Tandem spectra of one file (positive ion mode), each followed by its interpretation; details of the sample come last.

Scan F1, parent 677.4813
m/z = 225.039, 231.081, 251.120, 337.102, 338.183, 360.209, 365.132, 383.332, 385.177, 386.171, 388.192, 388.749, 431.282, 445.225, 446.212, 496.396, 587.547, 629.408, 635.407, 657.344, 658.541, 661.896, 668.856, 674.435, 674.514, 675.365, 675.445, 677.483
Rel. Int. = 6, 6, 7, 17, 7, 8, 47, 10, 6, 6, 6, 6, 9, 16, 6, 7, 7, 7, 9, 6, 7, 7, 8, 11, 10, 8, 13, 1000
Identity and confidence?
Ion formula C34H70NaO11+; adduct and structure open. Another ion of the same compound would help confirm this. tR 5.0 min.

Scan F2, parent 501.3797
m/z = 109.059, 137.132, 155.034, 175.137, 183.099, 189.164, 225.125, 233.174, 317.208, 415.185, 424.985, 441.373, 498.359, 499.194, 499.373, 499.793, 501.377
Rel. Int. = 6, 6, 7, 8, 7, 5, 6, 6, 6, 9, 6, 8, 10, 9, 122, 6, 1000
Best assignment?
Tentative composition C26H54NaO7+. Another ion of the same compound would help confirm this. tR 5.0 min.

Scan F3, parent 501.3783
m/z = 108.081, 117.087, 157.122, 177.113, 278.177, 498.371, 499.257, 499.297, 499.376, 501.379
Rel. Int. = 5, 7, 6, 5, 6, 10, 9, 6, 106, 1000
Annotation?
Tentative composition C26H54NaO7+. Another ion of the same compound would help confirm this. tR 5.0 min.

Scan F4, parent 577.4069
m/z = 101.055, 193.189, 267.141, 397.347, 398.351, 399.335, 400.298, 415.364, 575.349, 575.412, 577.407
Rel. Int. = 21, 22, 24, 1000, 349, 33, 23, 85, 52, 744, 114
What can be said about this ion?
Tentative composition C34H57O7+. A better scan would help confirm this. tR 5.1 min.
Possible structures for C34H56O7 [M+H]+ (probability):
CC1CCC2(CC3CC4C5CCC6CC(OC7OC(CO)C(O)C(O)C7O)CCC6(C)C5CCC4(C)C3C2C)OC1 (16%)
CC(C)C(C)CCC(C)C1CCC2C3CC=C4CC(OC5OC(CO)C(O)C(O)C5O)CCC4(C)C3C(=O)CC12C (10%)
not listed (74%)

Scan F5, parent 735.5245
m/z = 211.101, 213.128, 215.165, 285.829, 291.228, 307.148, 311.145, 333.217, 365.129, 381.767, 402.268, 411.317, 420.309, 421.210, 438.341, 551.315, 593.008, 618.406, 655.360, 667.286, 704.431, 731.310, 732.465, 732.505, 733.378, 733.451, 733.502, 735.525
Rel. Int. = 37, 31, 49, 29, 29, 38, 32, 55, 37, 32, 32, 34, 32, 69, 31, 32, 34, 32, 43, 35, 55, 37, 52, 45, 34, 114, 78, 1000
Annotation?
Tentative composition C37H76NaO12+. Another ion of the same compound would help confirm this. tR 5.1 min.

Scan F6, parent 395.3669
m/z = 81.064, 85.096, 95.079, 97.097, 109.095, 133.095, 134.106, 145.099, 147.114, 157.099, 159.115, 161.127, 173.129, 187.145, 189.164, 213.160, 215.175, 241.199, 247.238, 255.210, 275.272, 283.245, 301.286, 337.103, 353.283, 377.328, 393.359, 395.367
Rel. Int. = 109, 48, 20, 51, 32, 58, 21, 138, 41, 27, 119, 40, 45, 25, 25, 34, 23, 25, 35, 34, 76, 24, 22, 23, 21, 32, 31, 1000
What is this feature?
Peaks explained: 275.272 C20H35+, 255.210 C19H27+, 159.115 C12H15+, 145.099 C11H13+. Tentative composition C29H47+. tR 5.1 min.

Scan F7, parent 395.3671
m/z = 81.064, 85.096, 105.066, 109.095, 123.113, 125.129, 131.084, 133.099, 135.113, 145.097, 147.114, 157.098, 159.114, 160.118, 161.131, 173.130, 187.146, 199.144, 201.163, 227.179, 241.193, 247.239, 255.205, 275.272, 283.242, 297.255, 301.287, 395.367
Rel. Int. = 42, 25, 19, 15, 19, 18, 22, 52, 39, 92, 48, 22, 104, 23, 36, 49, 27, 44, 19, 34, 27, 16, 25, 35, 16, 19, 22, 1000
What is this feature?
Tentative composition C29H47+. A better scan would help confirm this. tR 5.1 min.

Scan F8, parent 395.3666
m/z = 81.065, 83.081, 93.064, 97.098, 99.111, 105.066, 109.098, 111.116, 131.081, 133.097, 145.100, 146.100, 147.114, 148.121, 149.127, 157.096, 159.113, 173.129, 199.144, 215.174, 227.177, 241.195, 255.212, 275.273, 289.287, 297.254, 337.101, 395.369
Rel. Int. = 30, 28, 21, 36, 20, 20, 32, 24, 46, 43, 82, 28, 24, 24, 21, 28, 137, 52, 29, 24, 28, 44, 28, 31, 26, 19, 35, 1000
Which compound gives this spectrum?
Tentative composition C29H47+. tR 5.2 min.

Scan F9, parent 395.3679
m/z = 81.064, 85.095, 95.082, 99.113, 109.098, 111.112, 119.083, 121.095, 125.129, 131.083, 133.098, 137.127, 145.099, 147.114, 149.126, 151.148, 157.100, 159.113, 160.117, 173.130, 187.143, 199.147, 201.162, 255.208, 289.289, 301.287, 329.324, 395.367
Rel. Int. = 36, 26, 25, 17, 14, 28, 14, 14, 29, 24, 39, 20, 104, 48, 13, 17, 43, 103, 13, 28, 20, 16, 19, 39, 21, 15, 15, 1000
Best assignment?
Tentative composition C29H47+. A better scan would help confirm this. tR 5.2 min.

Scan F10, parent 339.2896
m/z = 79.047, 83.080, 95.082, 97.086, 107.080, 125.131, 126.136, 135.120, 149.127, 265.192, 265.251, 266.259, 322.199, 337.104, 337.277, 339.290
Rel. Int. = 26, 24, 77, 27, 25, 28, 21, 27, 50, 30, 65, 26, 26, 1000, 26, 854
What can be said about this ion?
Ion formula C21H39O3+; adduct and structure open. Another ion of the same compound would help confirm this. tR 5.2 min.

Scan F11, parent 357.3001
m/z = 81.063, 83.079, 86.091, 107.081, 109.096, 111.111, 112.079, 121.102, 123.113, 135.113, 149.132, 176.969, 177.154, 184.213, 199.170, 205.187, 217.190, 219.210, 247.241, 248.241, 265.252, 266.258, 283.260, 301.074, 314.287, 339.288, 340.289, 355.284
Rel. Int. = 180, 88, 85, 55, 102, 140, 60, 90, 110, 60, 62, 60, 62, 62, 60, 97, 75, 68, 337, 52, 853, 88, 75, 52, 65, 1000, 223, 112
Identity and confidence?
Neutral losses: H2O to 339.288. Ion C21H41O4+, likely [M+H]+ of C21H40O4; structure open. A better scan would help confirm this. tR 5.3 min.

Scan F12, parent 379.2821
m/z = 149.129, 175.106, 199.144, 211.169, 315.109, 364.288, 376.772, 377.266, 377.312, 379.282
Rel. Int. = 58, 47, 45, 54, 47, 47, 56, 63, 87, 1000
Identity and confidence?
Ion formula C21H40NaO4+; adduct and structure open. Another ion of the same compound would help confirm this. tR 5.3 min.

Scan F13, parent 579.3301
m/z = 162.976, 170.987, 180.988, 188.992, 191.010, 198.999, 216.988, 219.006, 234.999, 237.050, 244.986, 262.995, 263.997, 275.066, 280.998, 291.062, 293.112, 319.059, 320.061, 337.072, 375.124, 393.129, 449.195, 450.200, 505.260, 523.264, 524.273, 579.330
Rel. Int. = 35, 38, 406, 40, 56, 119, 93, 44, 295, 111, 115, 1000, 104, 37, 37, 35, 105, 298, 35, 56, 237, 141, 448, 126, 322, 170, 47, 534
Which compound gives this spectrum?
Neutral losses: C4H8 to 523.264. Assigned ions: 523.264 C24H44O10P+, 449.195 C20H34O9P+, 180.988 C4H6O6P+. Tentative composition C28H52O10P+. tR 5.3 min.

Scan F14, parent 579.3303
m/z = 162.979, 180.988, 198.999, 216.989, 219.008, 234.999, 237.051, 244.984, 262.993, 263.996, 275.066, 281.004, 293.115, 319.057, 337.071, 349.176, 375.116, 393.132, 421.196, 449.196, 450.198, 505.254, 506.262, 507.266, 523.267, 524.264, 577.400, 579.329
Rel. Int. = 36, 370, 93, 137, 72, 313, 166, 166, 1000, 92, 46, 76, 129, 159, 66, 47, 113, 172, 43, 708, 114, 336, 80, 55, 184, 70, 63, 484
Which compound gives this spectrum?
Neutral losses: C4H8 to 523.267. Tentative composition C28H52O10P+. tR 5.3 min.

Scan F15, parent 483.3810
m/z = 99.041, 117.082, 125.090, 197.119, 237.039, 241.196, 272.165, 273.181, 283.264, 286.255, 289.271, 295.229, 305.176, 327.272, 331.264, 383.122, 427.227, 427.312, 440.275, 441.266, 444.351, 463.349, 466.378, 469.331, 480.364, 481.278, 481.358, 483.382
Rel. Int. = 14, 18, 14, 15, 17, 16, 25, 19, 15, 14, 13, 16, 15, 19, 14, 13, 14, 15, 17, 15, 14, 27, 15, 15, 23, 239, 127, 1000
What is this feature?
Tentative composition C30H52NaO3+. A better scan would help confirm this. tR 5.3 min.

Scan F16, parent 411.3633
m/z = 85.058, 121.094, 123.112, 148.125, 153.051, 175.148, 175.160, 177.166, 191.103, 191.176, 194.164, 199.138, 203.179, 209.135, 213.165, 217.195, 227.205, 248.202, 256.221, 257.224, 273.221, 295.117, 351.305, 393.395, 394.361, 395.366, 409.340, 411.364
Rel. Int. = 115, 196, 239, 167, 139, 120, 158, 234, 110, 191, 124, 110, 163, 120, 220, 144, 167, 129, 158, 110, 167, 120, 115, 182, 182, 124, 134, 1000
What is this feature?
Tentative composition C29H47O+. A better scan would help confirm this. Much of the strong signal is not assigned to this ion. tR 5.3 min.

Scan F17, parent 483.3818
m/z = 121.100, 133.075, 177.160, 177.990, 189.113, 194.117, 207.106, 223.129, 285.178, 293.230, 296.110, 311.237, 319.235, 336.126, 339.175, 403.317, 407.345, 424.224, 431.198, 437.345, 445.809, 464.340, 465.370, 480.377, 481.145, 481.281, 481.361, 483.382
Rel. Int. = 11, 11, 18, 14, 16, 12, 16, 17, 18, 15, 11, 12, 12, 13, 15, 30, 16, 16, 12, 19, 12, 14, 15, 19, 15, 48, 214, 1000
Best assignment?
Tentative composition C30H52NaO3+. A better scan would help confirm this. tR 5.4 min.

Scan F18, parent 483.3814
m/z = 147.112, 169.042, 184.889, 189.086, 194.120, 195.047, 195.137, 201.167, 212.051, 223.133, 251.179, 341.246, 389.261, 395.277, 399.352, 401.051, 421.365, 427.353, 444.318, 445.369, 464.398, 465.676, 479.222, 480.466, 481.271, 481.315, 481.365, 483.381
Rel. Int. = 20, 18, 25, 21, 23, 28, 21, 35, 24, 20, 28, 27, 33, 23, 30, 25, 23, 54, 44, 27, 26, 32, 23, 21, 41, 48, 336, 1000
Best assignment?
Tentative composition C30H52NaO3+. A better scan would help confirm this. tR 5.4 min.

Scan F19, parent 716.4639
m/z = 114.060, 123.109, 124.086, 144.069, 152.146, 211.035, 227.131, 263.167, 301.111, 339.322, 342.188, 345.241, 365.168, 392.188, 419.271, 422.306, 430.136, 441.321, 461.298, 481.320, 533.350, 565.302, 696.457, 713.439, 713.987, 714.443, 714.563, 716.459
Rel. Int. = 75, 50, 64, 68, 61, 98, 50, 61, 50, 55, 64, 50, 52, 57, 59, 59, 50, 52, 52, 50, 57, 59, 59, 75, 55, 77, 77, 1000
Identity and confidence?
Tentative composition C34H70NO12S+. A better scan would help confirm this. tR 5.4 min.

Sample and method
Organism: Homo sapiens
Acquired on: maXis
Sample metadata: material: feces; clinical group: healthy
Project: DrugMetabolism
MassIVE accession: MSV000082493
